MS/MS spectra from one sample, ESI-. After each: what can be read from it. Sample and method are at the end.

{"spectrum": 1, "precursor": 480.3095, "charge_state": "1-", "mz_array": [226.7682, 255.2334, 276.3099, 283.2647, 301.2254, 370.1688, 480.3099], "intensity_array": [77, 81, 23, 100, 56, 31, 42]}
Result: Ion C23H47NO7P-, likely [M-H]- of C23H48NO7P; structure open. Observed at 23.5 min. Collision energy 25.
Peak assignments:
  m/z 480.3099 C23H47NO7P- (precursor)
  m/z 283.2647 C18H35O2-
  m/z 255.2334 C16H31O2-

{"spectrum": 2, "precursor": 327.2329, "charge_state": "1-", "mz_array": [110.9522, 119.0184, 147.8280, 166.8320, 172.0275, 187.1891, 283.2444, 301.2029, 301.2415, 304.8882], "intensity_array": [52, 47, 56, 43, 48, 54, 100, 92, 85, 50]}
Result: Tentative composition C22H31O2-. This scan alone may not settle the call. Some main peaks are unassigned, so the spectrum may be mixed. Observed at 22.5 min. Collision energy 25.

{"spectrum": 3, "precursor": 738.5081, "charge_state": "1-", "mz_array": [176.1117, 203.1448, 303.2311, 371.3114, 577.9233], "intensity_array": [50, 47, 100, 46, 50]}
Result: Tentative composition C41H73NO8P-. This scan alone may not settle the call. Observed at 22.6 min. Collision energy 25.

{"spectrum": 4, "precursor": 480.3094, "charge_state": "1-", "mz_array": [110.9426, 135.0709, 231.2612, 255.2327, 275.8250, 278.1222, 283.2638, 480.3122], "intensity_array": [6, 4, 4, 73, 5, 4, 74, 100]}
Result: Formula candidates: C23H47NO7P- 0.78. If right, neutral C23H48NO7P, [M-H]-. If C23H47NO7P-: main product ions: 283.2638 C18H35O2-, 255.2327 C16H31O2-. Observed at 22.6 min. Collision energy 25.

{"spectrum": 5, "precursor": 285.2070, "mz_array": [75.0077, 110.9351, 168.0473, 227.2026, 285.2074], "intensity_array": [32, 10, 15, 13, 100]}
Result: Tentative composition C16H29O4-. This scan alone may not settle the call. Observed at 22.6 min. Collision energy 25.

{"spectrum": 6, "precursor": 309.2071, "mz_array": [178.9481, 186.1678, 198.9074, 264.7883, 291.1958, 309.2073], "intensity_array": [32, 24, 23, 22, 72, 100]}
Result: Tentative composition C18H29O4-. Observed at 22.1 min. Collision energy 25.

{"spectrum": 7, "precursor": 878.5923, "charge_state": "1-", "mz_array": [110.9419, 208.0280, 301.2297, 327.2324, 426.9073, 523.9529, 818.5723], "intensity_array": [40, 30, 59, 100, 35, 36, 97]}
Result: Ion C49H85NO10P-, likely [M+HCOO]- of C48H84NO8P; structure open. Observed at 23.5 min. Collision energy 25.

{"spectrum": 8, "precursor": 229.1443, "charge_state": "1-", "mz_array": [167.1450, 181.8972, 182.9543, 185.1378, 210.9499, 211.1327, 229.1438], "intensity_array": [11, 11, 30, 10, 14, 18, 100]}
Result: Composition C12H21O4-; not identified further. This scan alone may not settle the call. The spectrum may be mixed. Observed at 22.6 min. Collision energy 25.

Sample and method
Mass spectrometer: Thermo Q Exactive Plus Orbitrap
This injection: run type: pooled QC; method: negative mode, reversed phase C18; material: Liver; chromatography: Reversed phase; ACQUITY UPLC CSH C18 (100 x 2.1mm,1.7um)
Dataset: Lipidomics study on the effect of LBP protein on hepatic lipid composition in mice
